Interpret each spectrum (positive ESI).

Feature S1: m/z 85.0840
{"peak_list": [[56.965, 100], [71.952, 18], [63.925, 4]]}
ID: Ion formula C5H10N+; adduct and structure open. The selected precursor is its M+1 isotope peak. RT = 5.5 min

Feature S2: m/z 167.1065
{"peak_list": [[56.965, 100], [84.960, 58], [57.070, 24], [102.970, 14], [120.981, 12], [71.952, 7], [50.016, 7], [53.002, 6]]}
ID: Ion formula probably C10H15O2+. Much of the strong signal is not assigned to this ion. RT = 7.3 min

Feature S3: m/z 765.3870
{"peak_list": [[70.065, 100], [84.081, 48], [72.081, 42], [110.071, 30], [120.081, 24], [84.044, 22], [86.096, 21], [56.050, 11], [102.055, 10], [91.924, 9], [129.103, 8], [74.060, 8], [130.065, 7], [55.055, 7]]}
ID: Fragments with one fitting formula: 130.065 C9H8N+, 129.103 C6H13N2O+, 120.081 C8H10N+, 110.071 C5H8N3+, 102.055 C4H8NO2+, 86.096 C5H12N+, 84.081 C5H10N+, 84.044 C4H6NO+, 74.060 C3H8NO+, 72.081 C4H10N+, 70.065 C4H8N+, 56.050 C3H6N+, 55.055 C4H7+. Commonly read as 120.081 (phenylalanine immonium), 110.071 (histidine immonium), 86.096 (leucine or isoleucine immonium), though other structures fit. RT = 7.6 min

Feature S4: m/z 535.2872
{"peak_list": [[359.255, 100, "C21H36NaO3+ (C6H8O6 lost)"], [535.286, 63, "C27H44NaO9+ precursor"], [360.262, 12], [324.326, 7], [373.985, 6], [503.238, 6], [67.054, 5, "C5H7+"], [164.197, 5]]}
ID: Ion formula probably C27H44NaO9+. RT = 8.8 min

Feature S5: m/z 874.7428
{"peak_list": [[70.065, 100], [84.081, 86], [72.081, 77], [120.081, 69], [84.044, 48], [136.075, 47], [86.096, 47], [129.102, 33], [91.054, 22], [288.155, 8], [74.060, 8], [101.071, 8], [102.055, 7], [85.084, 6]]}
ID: Fragments with one fitting formula: 136.075 C8H10NO+, 129.102 C6H13N2O+, 120.081 C8H10N+, 102.055 C4H8NO2+, 101.071 C4H9N2O+, 91.054 C7H7+, 86.096 C5H12N+, 84.081 C5H10N+, 84.044 C4H6NO+, 74.060 C3H8NO+, 72.081 C4H10N+, 70.065 C4H8N+. Commonly read as 136.075 (tyrosine immonium), 120.081 (phenylalanine immonium), 91.054 (benzyl or tropylium), though other structures fit. RT = 9.1 min

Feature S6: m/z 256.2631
{"peak_list": [[256.263, 100, "C16H34NO+ precursor"], [57.070, 47, "C4H9+ (C12H25NO lost)"], [51.023, 43, "C4H3+"], [56.965, 34], [95.049, 26], [50.016, 21], [88.076, 20, "C4H10NO+ (C12H24 lost)"], [158.027, 11], [91.925, 10], [102.091, 9, "C5H12NO+ (C11H22 lost)"], [53.039, 9, "C4H5+"], [69.070, 8, "C5H9+ (C11H25NO lost)"], [214.089, 7], [74.060, 6, "C3H8NO+ (C13H26 lost)"]]}
ID: Tentatively Palmitamide, CCCCCCCCCCCCCCCC(N)=O or a related isomer (C16H33NO, [M+H]+). RT = 10.1 min.
Ranked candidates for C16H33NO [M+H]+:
- Palmitamide, CCCCCCCCCCCCCCCC(N)=O (31%)
- none of these (69%)

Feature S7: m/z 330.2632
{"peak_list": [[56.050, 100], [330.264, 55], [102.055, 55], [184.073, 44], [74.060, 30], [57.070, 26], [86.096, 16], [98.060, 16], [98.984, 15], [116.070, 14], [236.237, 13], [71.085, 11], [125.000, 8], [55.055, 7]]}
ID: Fragments with one fitting formula: 116.070 C5H10NO2+, 102.055 C4H8NO2+, 98.060 C5H8NO+, 86.096 C5H12N+, 74.060 C3H8NO+, 71.085 C5H11+, 57.070 C4H9+, 56.050 C3H6N+, 55.055 C4H7+. RT = 12.3 min

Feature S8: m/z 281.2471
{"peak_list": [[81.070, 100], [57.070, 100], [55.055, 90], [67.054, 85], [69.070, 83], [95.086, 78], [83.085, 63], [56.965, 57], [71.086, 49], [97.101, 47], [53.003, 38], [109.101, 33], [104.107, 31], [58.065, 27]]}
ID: Fragments with one fitting formula: 109.101 C8H13+, 97.101 C7H13+, 95.086 C7H11+, 83.085 C6H11+, 81.070 C6H9+, 71.086 C5H11+, 69.070 C5H9+, 67.054 C5H7+, 58.065 C3H8N+, 57.070 C4H9+, 55.055 C4H7+. RT = 14.3 min

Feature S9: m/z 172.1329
{"peak_list": [[67.054, 100, "C5H7+ (C4H11NO2 lost)"], [55.055, 93, "C4H7+ (C5H11NO2 lost)"], [109.101, 81, "C8H13+ (CH5NO2 lost)"], [72.044, 37], [89.071, 24], [81.070, 10, "C6H9+ (C3H9NO2 lost)"], [68.058, 6], [167.933, 5], [59.049, 5, "C3H7O+ (C6H11NO lost)"], [57.070, 5, "C4H9+ (C5H9NO2 lost)"], [69.070, 5, "C5H9+ (C4H9NO2 lost)"], [55.018, 4, "C3H3O+ (C6H15NO lost)"]]}
ID: Ion formula C9H18NO2+; adduct and structure open. This scan alone may not settle the call. RT = 14.4 min

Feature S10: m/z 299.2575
{"peak_list": [[299.258, 100, "C18H35O3+ precursor"], [57.070, 73, "C4H9+"], [71.086, 34, "C5H11+"], [57.034, 28, "C3H5O+"], [95.086, 21, "C7H11+"], [100.075, 20], [55.055, 19, "C4H7+"], [81.070, 16, "C6H9+"], [67.054, 15, "C5H7+"], [69.070, 15, "C5H9+"], [53.003, 14, "C3HO+"], [91.923, 13], [85.101, 13, "C6H13+"], [83.086, 12, "C6H11+"]]}
ID: Probably MG 15:0, C18H36O4, as [M+H-H2O]+. RT = 15.0 min

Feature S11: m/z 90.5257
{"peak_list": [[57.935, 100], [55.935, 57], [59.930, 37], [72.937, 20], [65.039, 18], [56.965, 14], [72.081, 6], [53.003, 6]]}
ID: Unknown. RT = 15.2 min

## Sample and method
Organism: Homo sapiens
Mass spectrometer: Q Exactive
Material: plasma
Clinical group: first episode psychosis
Title: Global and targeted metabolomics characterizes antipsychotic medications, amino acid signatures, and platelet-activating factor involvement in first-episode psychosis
